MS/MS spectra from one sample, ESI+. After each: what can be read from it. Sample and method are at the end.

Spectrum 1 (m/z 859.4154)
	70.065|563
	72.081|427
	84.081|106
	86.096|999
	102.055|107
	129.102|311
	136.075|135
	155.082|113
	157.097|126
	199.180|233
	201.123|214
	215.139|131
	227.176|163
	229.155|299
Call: Small ions: 157.097 C7H13N2O2+, 155.082 C7H11N2O2+, 102.055 C4H8NO2+, 86.096 C5H12N+, 84.081 C5H10N+, 72.081 C4H10N+, 70.065 C4H8N+. Often a marker: 86.096 (leucine or isoleucine immonium), 70.065 (proline immonium); isomers are possible. RT = 1.8 min

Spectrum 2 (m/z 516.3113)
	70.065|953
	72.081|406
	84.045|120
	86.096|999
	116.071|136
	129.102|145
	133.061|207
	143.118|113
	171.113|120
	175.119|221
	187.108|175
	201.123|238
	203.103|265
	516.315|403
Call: Small ions: 143.118 C7H15N2O+, 129.102 C6H13N2O+, 116.071 C5H10NO2+, 86.096 C5H12N+, 84.045 C4H6NO+, 72.081 C4H10N+, 70.065 C4H8N+. Often a marker: 86.096 (leucine or isoleucine immonium), 70.065 (proline immonium); isomers are possible. RT = 1.5 min

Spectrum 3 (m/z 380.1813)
	70.065|413 = C4H8N+
	72.081|996 = C4H10N+
	84.081|130 = C5H10N+
	86.096|999 = C5H12N+
	120.081|629 = C8H10N+
	129.102|185 = C6H13N2O+
	136.076|103 = C8H10NO+
	166.086|187 = C9H12NO2+
	169.097|156 = C8H13N2O2+
	186.124|153 = C8H16N3O2+
	187.108|200 = C8H15N2O3+
	215.102|158 = C9H15N2O4+
	235.108|396 = C12H15N2O3+
	239.962|137
Call: Tentatively Val-Asp-Phe, CC(C)C(N)C(=O)NC(CC(=O)O)C(=O)NC(Cc1ccccc1)C(=O)O or a related isomer (C18H25N3O6, [M+H]+). Likely class: Polypeptides. Confidence 0.56. RT = 1.9 min.
Candidates for C18H25N3O6 [M+H]+, with the chance of each: Val-Asp-Phe, CC(C)C(N)C(=O)NC(CC(=O)O)C(=O)NC(Cc1ccccc1)C(=O)O (56%); not listed (44%)

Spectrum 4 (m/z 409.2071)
	70.065|209 = C4H8N+
	72.081|214 = C4H10N+
	84.044|75 = C4H6NO+
	84.081|80 = C5H10N+
	86.096|999 = C5H12N+
	120.081|72 = C8H10N+
	129.102|122 = C6H13N2O+
	136.076|116 = C8H10NO+
	182.081|62 = C9H12NO3+
	183.113|75 = C9H15N2O2+
	200.139|78 = C9H18N3O2+
	201.123|161 = C9H17N2O3+
	228.134|89 = C10H18N3O3+
	229.117|53 = C10H17N2O4+
Call: Tentatively Asn-Ile-Tyr, CCC(C)C(NC(=O)C(N)CC(N)=O)C(=O)NC(Cc1ccc(O)cc1)C(=O)O or a related isomer (C19H28N4O6, [M+H]+). Likely class: Polypeptides. Confidence 0.52. RT = 1.6 min.
Candidates for C19H28N4O6 [M+H]+, with the chance of each: Asn-Ile-Tyr, CCC(C)C(NC(=O)C(N)CC(N)=O)C(=O)NC(Cc1ccc(O)cc1)C(=O)O (17%); Asn-Leu-Tyr, CC(C)CC(NC(=O)C(N)CC(N)=O)C(=O)NC(Cc1ccc(O)cc1)C(=O)O (4%); Ile-Asn-Tyr, CCC(C)C(N)C(=O)NC(CC(N)=O)C(=O)NC(Cc1ccc(O)cc1)C(=O)O (4%); not listed (75%)

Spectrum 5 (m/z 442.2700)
	70.065|559 = C4H8N+
	72.081|999 = C4H10N+
	86.096|952 = C5H12N+
	116.071|361 = C5H10NO2+
	129.102|130 = C6H13N2O+
	186.124|89 = C8H16N3O2+
	187.108|68 = C8H15N2O3+
	201.123|176 = C9H17N2O3+
	214.119|542 = C9H16N3O3+
	215.139|401 = C10H19N2O3+
	229.119|73
	229.155|212 = C11H21N2O3+
	299.207|103
	327.202|105
Call: Ion C25H36N3O4+, likely [M+H]+ of C25H35N3O4; structure open. Likely class: Phenols. This scan alone may not settle the call. Confidence 0.86. RT = 1.9 min.
Candidates for C25H35N3O4 [M+H]+, with the chance of each: NCCCCN(CCCNC(=O)CCc1ccc(O)cc1)C(=O)CCc1ccc(O)cc1 (in silico) (13%); O=C(CCc1ccc(O)cc1)NCCCCNCCCNC(=O)CCc1ccc(O)cc1 (in silico) (3%); not listed (84%)

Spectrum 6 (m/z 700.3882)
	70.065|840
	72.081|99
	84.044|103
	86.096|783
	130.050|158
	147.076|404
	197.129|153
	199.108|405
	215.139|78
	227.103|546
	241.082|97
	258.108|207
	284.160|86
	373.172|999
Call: Small ions: 147.076 C5H11N2O3+, 130.050 C5H8NO3+, 86.096 C5H12N+, 84.044 C4H6NO+, 72.081 C4H10N+, 70.065 C4H8N+. Often a marker: 86.096 (leucine or isoleucine immonium), 70.065 (proline immonium); isomers are possible. RT = 1.9 min

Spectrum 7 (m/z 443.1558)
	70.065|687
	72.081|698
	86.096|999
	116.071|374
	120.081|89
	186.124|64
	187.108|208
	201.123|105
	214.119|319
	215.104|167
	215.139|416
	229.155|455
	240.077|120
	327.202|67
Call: Losses from the precursor: C8H13NO5 to 240.077. Small ions: 120.081 C8H10N+, 116.071 C5H10NO2+, 86.096 C5H12N+, 72.081 C4H10N+, 70.065 C4H8N+. Often a marker: 86.096 (leucine or isoleucine immonium), 70.065 (proline immonium); isomers are possible. Ranked ion formulas (unconfirmed): C21H23N4O7+ (score 0.20, explains 90%). RT = 1.9 min

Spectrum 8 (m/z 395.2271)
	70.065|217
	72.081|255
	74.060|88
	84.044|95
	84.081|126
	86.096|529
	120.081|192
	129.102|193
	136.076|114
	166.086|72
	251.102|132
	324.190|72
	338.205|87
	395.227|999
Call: Small ions: 136.076 C8H10NO+, 129.102 C6H13N2O+, 120.081 C8H10N+, 86.096 C5H12N+, 84.081 C5H10N+, 84.044 C4H6NO+, 74.060 C3H8NO+, 72.081 C4H10N+, 70.065 C4H8N+. Often a marker: 136.076 (tyrosine immonium), 120.081 (phenylalanine immonium), 86.096 (leucine or isoleucine immonium); isomers are possible. RT = 1.5 min

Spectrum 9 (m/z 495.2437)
	70.065|538 = C4H8N+
	72.081|812 = C4H10N+
	84.044|162 = C4H6NO+
	84.081|112 = C5H10N+
	86.096|999 = C5H12N+
	102.055|129 = C4H8NO2+
	110.071|113 = C5H8N3+
	116.071|118 = C5H10NO2+
	120.081|471 = C8H10N+
	129.102|153 = C6H13N2O+
	136.076|222 = C8H10NO+
	187.108|389 = C8H15N2O3+
	213.123|176 = C10H17N2O3+
	215.103|280 = C9H15N2O4+
Call: Ion formula probably C23H35N4O8+. Confidence 0.52. RT = 1.7 min

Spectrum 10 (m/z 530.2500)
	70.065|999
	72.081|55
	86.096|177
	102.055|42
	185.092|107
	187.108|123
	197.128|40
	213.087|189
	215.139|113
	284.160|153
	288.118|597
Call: Small ions: 86.096 C5H12N+, 72.081 C4H10N+, 70.065 C4H8N+. Often a marker: 86.096 (leucine or isoleucine immonium), 70.065 (proline immonium); isomers are possible. RT = 1.3 min

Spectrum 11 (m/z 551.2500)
	56.050|193 = C3H6N+
	70.065|109 = C4H8N+
	86.096|409 = C5H12N+
	87.055|166 = C3H7N2O+
	104.053|766 = C4H10NS+
	173.128|999 = C8H17N2O2+
	201.123|446 = C9H17N2O3+
	202.082|180 = C7H12N3O4+
	203.066|282 = C7H11N2O5+
	220.093|240 = C7H14N3O5+
	246.090|259
	333.122|123
	334.107|176 = C12H20N3O6S+
	351.133|185 = C12H23N4O6S+
Call: Tentatively CCC(C)C(NC(=O)C(N)CO)C(=O)NC(CCSC)C(=O)NC(CC(N)=O)C(=O)NC(CO)C(=O)O or a related isomer (C21H38N6O9S, [M+H]+). Confidence 0.51. RT = 1.4 min.
Candidates for C21H38N6O9S [M+H]+, with the chance of each: CCC(C)C(NC(=O)C(N)CO)C(=O)NC(CCSC)C(=O)NC(CC(N)=O)C(=O)NC(CO)C(=O)O (18%); not listed (82%)

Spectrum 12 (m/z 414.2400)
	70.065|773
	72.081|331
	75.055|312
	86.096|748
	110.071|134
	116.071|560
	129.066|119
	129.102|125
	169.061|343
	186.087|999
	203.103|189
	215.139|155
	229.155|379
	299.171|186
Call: Small ions: 169.061 C7H9N2O3+, 129.102 C6H13N2O+, 129.066 C5H9N2O2+, 116.071 C5H10NO2+, 110.071 C5H8N3+, 86.096 C5H12N+, 75.055 C2H7N2O+, 72.081 C4H10N+, 70.065 C4H8N+. Often a marker: 86.096 (leucine or isoleucine immonium), 70.065 (proline immonium); isomers are possible. RT = 1.5 min

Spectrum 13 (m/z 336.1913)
	69.070|48 = C5H9+
	70.065|56 = C4H8N+
	86.096|999 = C5H12N+
	120.081|174 = C8H10N+
	143.118|44 = C7H15N2O+
	166.086|220 = C9H12NO2+
	171.113|140 = C8H15N2O2+
	177.102|56 = C10H13N2O+
	223.108|154 = C11H15N2O3+
Call: Tentatively Ile-Gly-Phe, CCC(C)C(N)C(=O)NCC(=O)NC(Cc1ccccc1)C(=O)O or a related isomer (C17H25N3O4, [M+H]+). Confidence 0.61. RT = 2.0 min.
Candidates for C17H25N3O4 [M+H]+, with the chance of each: Ile-Gly-Phe, CCC(C)C(N)C(=O)NCC(=O)NC(Cc1ccccc1)C(=O)O (61%); Leu-Gly-Phe, CC(C)CC(N)C(=O)NCC(=O)NC(Cc1ccccc1)C(=O)O (15%); not listed (24%)

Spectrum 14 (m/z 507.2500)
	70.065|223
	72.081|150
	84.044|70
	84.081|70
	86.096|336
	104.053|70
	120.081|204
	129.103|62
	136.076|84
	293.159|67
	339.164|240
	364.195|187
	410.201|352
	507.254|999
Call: Small ions: 136.076 C8H10NO+, 129.103 C6H13N2O+, 120.081 C8H10N+, 86.096 C5H12N+, 84.081 C5H10N+, 84.044 C4H6NO+, 72.081 C4H10N+, 70.065 C4H8N+. Often a marker: 136.076 (tyrosine immonium), 120.081 (phenylalanine immonium), 86.096 (leucine or isoleucine immonium); isomers are possible. RT = 1.4 min

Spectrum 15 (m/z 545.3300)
	70.065|413 = C4H8N+
	72.081|365 = C4H10N+
	84.044|94 = C4H6NO+
	86.096|999 = C5H12N+
	88.039|93 = C3H6NO2+
	116.071|95 = C5H10NO2+
	120.081|164 = C8H10N+
	129.102|123 = C6H13N2O+
	130.065|115 = C9H8N+
	143.118|114 = C7H15N2O+
	173.128|115 = C8H17N2O2+
	201.123|191 = C9H17N2O3+
	215.139|108 = C10H19N2O3+
	229.119|97
Call: Ion formula probably C24H45N6O8+. This spectrum alone may not be enough to confirm it. Confidence 0.62. RT = 2.0 min

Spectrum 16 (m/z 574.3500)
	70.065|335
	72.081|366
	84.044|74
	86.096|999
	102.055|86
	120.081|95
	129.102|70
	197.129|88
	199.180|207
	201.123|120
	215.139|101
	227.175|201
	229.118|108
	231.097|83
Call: Small ions: 129.102 C6H13N2O+, 120.081 C8H10N+, 102.055 C4H8NO2+, 86.096 C5H12N+, 84.044 C4H6NO+, 72.081 C4H10N+, 70.065 C4H8N+. Often a marker: 86.096 (leucine or isoleucine immonium), 70.065 (proline immonium); isomers are possible. RT = 2.0 min

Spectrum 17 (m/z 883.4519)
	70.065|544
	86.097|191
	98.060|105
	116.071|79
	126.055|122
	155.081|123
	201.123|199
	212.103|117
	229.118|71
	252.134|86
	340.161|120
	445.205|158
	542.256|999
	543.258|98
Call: Small ions: 155.081 C7H11N2O2+, 126.055 C6H8NO2+, 116.071 C5H10NO2+, 86.097 C5H12N+, 70.065 C4H8N+. Often a marker: 86.097 (leucine or isoleucine immonium), 70.065 (proline immonium); isomers are possible. RT = 1.6 min

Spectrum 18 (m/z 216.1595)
	71.086|63 = C5H11+
	84.045|68 = C4H6NO+
	84.081|120 = C5H10N+
	86.096|999 = C5H12N+
	88.112|176 = C5H14N+
	100.112|586 = C6H14N+
	129.102|110
	130.050|64 = C5H8NO3+
	130.086|117 = C6H12NO2+
	143.118|162
	147.113|99
	158.117|103 = C8H16NO2+
	200.128|154 = C10H18NO3+
	216.159|386 = C11H22NO3+ (precursor)
Call: Ion C11H22NO3+, likely [M+H]+ of C11H21NO3; structure open. Likely class: Carboxylic acids and derivatives. Confidence 0.85. RT = 1.3 min

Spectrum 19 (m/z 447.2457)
	70.065|184 = C4H8N+
	72.081|511 = C4H10N+
	84.044|75 = C4H6NO+
	86.097|999 = C5H12N+
	129.102|64 = C6H13N2O+
	159.113|73 = C7H15N2O2+
	173.128|86 = C8H17N2O2+
	187.108|240 = C8H15N2O3+
	199.181|87 = C11H23N2O+
	201.123|240 = C9H17N2O3+
	215.103|117 = C9H15N2O4+
	215.139|121 = C10H19N2O3+
	229.118|90 = C10H17N2O4+
	233.113|78 = C9H17N2O5+
Call: Ion C19H35N4O8+, likely [M+H]+ of C19H34N4O8; structure open. Confidence 0.82. RT = 1.4 min

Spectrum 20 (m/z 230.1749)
	70.065|260 = C4H8N+
	72.081|64 = C4H10N+
	86.096|237 = C5H12N+
	88.039|35 = C3H6NO2+
	100.112|687 = C6H14N+
	101.023|45 = C4H5O3+
	104.071|59 = C4H10NO2+
	116.070|75 = C5H10NO2+
	120.081|65 = C8H10N+
	184.133|57 = C10H18NO2+
	201.124|69
	202.107|36
	212.092|85
	230.175|999 = C12H24NO3+ (precursor)
Call: Ion C12H24NO3+, likely [M+H]+ of C12H23NO3; structure open. Confidence 0.72. RT = 1.9 min

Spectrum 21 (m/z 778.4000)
	70.065|999 = C4H8N+
	72.081|417 = C4H10N+
	84.045|135 = C4H6NO+
	84.081|159 = C5H10N+
	86.096|960 = C5H12N+
	110.071|139 = C5H8N3+
	120.081|250 = C8H10N+
	129.102|225 = C6H13N2O+
	136.076|370 = C8H10NO+
	169.134|109 = C9H17N2O+
	173.129|126 = C8H17N2O2+
	183.149|450 = C10H19N2O+
	201.124|139 = C9H17N2O3+
	211.144|180 = C11H19N2O2+
Call: Ion formula probably C36H56N7O12+. Confidence 0.66. RT = 2.0 min

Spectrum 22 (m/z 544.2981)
	70.065|862 = C4H8N+
	72.081|375 = C4H10N+
	84.044|46 = C4H6NO+
	86.096|380 = C5H12N+
	120.081|100 = C8H10N+
	129.102|48 = C6H13N2O+
	183.149|59 = C10H19N2O+
	199.071|82 = C8H11N2O4+
	201.123|103 = C9H17N2O3+
	203.102|156 = C8H15N2O4+
	229.118|53 = C10H17N2O4+
	229.155|999 = C11H21N2O3+
	230.158|52
	298.139|49 = C13H20N3O5+
Call: Ion C24H42N5O9+, likely [M+H]+ of C24H41N5O9; structure open. Confidence 0.71. RT = 1.9 min

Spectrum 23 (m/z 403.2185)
	70.065|122 = C4H8N+
	72.081|314 = C4H10N+
	74.060|45 = C3H8NO+
	86.096|999 = C5H12N+
	129.102|74 = C6H13N2O+
	173.129|51 = C8H17N2O2+
	177.087|84 = C6H13N2O4+
	187.108|296 = C8H15N2O3+
	187.143|48
	189.123|189 = C8H17N2O3+
	199.180|191 = C11H23N2O+
	201.123|59 = C9H17N2O3+
	215.103|126 = C9H15N2O4+
	227.176|82 = C12H23N2O2+
Call: Ion C17H31N4O7+, likely [M+H]+ of C17H30N4O7; structure open. Confidence 0.90. RT = 1.4 min

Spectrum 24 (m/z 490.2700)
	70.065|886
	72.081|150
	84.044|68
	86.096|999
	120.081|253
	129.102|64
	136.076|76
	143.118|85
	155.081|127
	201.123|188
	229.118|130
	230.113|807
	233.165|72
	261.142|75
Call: Small ions: 155.081 C7H11N2O2+, 143.118 C7H15N2O+, 136.076 C8H10NO+, 120.081 C8H10N+, 86.096 C5H12N+, 84.044 C4H6NO+, 72.081 C4H10N+, 70.065 C4H8N+. Often a marker: 120.081 (phenylalanine immonium), 86.096 (leucine or isoleucine immonium), 70.065 (proline immonium); isomers are possible. Ranked ion formulas (unconfirmed): C29H36N3O4+ (score 0.35, explains 93%). RT = 1.8 min

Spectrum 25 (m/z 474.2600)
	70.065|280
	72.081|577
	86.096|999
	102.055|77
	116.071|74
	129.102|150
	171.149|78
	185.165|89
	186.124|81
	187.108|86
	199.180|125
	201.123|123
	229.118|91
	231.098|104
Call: Small ions: 171.149 C9H19N2O+, 129.102 C6H13N2O+, 116.071 C5H10NO2+, 102.055 C4H8NO2+, 86.096 C5H12N+, 72.081 C4H10N+, 70.065 C4H8N+. Often a marker: 86.096 (leucine or isoleucine immonium), 70.065 (proline immonium); isomers are possible. Ranked ion formulas (unconfirmed): C25H36N3O6+ (score 0.15, explains 100%). RT = 1.4 min

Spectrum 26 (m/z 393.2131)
	70.065|97 = C4H8N+
	72.081|56 = C4H10N+
	86.096|999 = C5H12N+
	87.055|41 = C3H7N2O+
	120.081|113 = C8H10N+
	166.086|55 = C9H12NO2+
	183.113|93 = C9H15N2O2+
	200.070|71 = C12H10NO2+
	211.108|68 = C10H15N2O3+
	221.092|51 = C11H13N2O3+
	228.134|203 = C10H18N3O3+
	246.076|87 = C13H12NO4+
	263.102|80 = C13H15N2O4+
	280.129|110 = C13H18N3O4+
Call: Tentatively Leu-Asn-Phe, CC(C)CC(N)C(=O)NC(CC(N)=O)C(=O)NC(Cc1ccccc1)C(=O)O or a related isomer (C19H28N4O5, [M+H]+). Confidence 0.52. RT = 2.0 min.
Candidates for C19H28N4O5 [M+H]+, with the chance of each: Leu-Asn-Phe, CC(C)CC(N)C(=O)NC(CC(N)=O)C(=O)NC(Cc1ccccc1)C(=O)O (30%); Ile-Asn-Phe, CCC(C)C(N)C(=O)NC(CC(N)=O)C(=O)NC(Cc1ccccc1)C(=O)O (10%); not listed (60%)

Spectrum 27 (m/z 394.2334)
	70.065|197 = C4H8N+
	72.081|788 = C4H10N+
	84.044|86 = C4H6NO+
	84.081|76 = C5H10N+
	86.096|999 = C5H12N+
	102.055|72 = C4H8NO2+
	120.081|300 = C8H10N+
	129.102|103 = C6H13N2O+
	166.086|288 = C9H12NO2+
	182.081|90 = C9H12NO3+
	183.113|203 = C9H15N2O2+
	185.165|734 = C10H21N2O+
	201.123|330 = C9H17N2O3+
	213.160|269 = C11H21N2O2+
Call: Tentatively Val-Leu-Tyr, CC(C)CC(NC(=O)C(N)C(C)C)C(=O)NC(Cc1ccc(O)cc1)C(=O)O or a related isomer (C20H31N3O5, [M+H]+). Likely class: Polypeptides. Confidence 0.51. RT = 1.8 min

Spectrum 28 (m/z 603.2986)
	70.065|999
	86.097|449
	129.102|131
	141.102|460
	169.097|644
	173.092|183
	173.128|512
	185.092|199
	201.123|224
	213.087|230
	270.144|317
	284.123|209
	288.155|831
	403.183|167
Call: Small ions: 173.128 C8H17N2O2+, 173.092 C7H13N2O3+, 169.097 C8H13N2O2+, 141.102 C7H13N2O+, 86.097 C5H12N+, 70.065 C4H8N+. Often a marker: 86.097 (leucine or isoleucine immonium), 70.065 (proline immonium); isomers are possible. Ranked ion formulas (unconfirmed): C25H43N6O11+ (score 0.10, explains 100%). RT = 1.4 min

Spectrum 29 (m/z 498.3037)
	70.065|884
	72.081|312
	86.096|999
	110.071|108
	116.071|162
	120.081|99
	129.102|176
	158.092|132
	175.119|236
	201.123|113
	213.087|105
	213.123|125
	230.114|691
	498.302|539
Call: Small ions: 158.092 C6H12N3O2+, 129.102 C6H13N2O+, 120.081 C8H10N+, 116.071 C5H10NO2+, 110.071 C5H8N3+, 86.096 C5H12N+, 72.081 C4H10N+, 70.065 C4H8N+. Often a marker: 86.096 (leucine or isoleucine immonium), 70.065 (proline immonium); isomers are possible. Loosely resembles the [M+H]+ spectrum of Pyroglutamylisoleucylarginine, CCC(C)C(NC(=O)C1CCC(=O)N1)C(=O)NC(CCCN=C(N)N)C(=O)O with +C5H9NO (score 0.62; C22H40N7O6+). RT = 1.7 min

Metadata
Source given for the study: environmental samples
Mass spectrometer: Q Exactive
Preparation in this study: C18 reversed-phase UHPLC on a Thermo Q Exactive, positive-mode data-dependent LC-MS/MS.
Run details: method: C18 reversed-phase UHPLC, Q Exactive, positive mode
Dataset: EMP 500 Metabolomics
